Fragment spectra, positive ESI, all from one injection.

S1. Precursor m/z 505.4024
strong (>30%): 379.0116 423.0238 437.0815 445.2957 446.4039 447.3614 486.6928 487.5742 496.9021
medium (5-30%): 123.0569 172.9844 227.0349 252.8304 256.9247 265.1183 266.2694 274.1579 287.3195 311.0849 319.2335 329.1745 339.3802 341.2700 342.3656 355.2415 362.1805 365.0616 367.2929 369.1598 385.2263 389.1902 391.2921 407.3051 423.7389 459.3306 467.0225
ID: Ion formula probably C30H53N2O4+. This scan alone may not settle the call. Much of the strong signal is not assigned to this ion. tR 2034 s.

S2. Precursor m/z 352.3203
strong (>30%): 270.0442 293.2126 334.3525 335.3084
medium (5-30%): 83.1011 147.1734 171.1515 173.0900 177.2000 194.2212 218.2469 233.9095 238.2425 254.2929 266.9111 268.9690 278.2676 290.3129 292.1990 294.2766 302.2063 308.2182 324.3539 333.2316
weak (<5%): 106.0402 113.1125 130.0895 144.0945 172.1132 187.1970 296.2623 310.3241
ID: Ion formula probably C20H43NNaO2+. Another ion of the same compound would help confirm this. Much of the strong signal is not assigned to this ion. tR 2016 s.

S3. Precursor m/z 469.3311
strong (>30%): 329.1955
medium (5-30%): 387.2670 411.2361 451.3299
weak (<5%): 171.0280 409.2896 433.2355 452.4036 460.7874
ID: Ion formula probably C28H46NaO4+. This scan alone may not settle the call. Much of the strong signal is not assigned to this ion. tR 2021 s.

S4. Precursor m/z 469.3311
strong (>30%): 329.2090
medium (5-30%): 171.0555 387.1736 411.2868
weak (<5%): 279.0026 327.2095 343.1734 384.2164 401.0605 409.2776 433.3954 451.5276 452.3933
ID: Ion formula probably C28H46NaO4+. tR 2040 s.

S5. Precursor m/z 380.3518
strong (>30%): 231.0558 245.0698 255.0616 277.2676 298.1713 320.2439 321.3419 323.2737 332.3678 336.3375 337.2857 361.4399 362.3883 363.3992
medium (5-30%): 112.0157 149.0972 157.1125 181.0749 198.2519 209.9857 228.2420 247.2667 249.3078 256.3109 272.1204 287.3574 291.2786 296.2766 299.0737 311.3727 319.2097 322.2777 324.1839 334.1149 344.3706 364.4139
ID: Ion formula probably C22H47NNaO2+. Another ion of the same compound would help confirm this. Much of the strong signal is not assigned to this ion. tR 2041 s.

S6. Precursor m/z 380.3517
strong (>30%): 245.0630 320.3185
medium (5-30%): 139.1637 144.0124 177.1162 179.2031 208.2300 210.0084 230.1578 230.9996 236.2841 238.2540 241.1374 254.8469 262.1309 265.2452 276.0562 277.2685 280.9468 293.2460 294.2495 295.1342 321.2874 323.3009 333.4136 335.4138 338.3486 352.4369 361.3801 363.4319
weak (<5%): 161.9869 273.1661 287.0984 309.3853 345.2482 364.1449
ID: Ion formula probably C22H47NNaO2+. Another ion of the same compound would help confirm this. Much of the strong signal is not assigned to this ion. tR 2021 s.

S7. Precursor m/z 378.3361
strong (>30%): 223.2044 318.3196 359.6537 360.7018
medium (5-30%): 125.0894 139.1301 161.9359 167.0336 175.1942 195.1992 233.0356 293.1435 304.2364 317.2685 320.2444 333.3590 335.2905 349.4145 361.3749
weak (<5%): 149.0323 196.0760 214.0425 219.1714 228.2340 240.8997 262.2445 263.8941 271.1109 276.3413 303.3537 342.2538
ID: Ion formula probably C22H45NNaO2+. Another ion of the same compound would help confirm this. Much of the strong signal is not assigned to this ion. tR 2040 s.

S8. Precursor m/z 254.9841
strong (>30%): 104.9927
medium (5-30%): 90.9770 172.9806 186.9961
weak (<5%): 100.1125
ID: Reads as salt cluster ion (C5H7O6Na4+). Confidence 0.97. tR 2034 s.

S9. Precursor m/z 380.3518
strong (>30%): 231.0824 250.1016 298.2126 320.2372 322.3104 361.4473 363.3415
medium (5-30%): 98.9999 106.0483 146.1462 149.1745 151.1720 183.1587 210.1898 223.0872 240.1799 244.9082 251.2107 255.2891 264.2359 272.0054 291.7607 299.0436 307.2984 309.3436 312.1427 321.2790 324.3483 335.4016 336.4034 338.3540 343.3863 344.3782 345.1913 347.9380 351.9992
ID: Ion formula probably C22H47NNaO2+. Another ion of the same compound would help confirm this. tR 2031 s.

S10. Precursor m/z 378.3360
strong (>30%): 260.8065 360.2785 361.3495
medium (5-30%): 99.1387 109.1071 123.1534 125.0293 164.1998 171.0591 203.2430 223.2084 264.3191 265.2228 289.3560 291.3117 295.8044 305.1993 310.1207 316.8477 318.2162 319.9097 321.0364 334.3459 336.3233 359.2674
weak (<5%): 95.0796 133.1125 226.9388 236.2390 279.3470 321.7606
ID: Ion formula probably C22H45NNaO2+. Another ion of the same compound would help confirm this. Much of the strong signal is not assigned to this ion. tR 2020 s.

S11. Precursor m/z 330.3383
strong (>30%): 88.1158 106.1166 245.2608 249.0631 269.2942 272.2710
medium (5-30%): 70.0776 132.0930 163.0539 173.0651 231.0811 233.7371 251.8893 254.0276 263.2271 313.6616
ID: Ion formula probably C20H44NO2+. Much of the strong signal is not assigned to this ion. tR 2028 s.

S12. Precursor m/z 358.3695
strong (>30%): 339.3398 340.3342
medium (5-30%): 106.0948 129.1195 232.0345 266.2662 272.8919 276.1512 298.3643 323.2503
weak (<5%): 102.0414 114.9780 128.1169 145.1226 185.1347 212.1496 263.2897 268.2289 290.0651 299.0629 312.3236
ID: [M+NH4]+ of C22H44O2; a weak lead is Butyl stearate, CCCCCCCCCCCCCCCCCC(=O)OCCCC or something close to it. Confidence 0.60. tR 2033 s.
Possible structures for C22H44O2 [M+NH4]+ (probability): behenic-acid, CCCCCCCCCCCCCCCCCCCCCC(=O)O 0.14; Butyl stearate, CCCCCCCCCCCCCCCCCC(=O)OCCCC 0.09; tetradecan-7-yl octanoate, CCCCCCCC(=O)OC(CCCCCC)CCCCCCC 0.04; none of these 0.73
Assigned peaks: 145.1226 C8H17O2+

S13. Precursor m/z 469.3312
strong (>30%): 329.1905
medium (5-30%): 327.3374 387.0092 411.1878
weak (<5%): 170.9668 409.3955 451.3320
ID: Ion formula probably C28H46NaO4+. This scan alone may not settle the call. Much of the strong signal is not assigned to this ion. tR 2031 s.

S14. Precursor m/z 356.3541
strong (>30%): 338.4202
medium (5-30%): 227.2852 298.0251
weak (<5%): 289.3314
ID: Ion formula probably C22H46NO2+. Much of the strong signal is not assigned to this ion. tR 2028 s.

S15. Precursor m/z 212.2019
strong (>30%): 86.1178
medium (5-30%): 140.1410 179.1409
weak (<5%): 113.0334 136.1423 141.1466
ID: Ion formula probably C13H26NO+. Much of the strong signal is not assigned to this ion. tR 2035 s.

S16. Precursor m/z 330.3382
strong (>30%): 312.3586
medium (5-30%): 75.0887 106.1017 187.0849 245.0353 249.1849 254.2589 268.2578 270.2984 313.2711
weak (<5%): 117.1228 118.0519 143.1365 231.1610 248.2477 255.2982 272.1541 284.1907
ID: Ion formula probably C20H44NO2+. Much of the strong signal is not assigned to this ion. tR 2018 s.

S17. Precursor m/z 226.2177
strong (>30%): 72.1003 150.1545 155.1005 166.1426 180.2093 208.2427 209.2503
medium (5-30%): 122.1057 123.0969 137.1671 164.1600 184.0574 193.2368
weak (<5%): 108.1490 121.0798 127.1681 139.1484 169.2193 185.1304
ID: Ion formula probably C14H28NO+. This scan alone may not settle the call. Much of the strong signal is not assigned to this ion. tR 2036 s.

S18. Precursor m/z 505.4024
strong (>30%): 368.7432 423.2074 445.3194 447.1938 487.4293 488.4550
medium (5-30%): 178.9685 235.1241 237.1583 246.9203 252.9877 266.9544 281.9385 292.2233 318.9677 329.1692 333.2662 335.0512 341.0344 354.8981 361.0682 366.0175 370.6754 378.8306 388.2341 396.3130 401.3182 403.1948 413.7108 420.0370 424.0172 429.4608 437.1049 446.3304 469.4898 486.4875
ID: Ion formula probably C30H53N2O4+. This scan alone may not settle the call. Much of the strong signal is not assigned to this ion. tR 2024 s.

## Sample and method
Source: Homo sapiens
Acquired on: LTQ Orbitrap Velos
Material: cells
Treatment: viral protein orf10 plasmid
Strain: HEK293T
Time: 48 h
Data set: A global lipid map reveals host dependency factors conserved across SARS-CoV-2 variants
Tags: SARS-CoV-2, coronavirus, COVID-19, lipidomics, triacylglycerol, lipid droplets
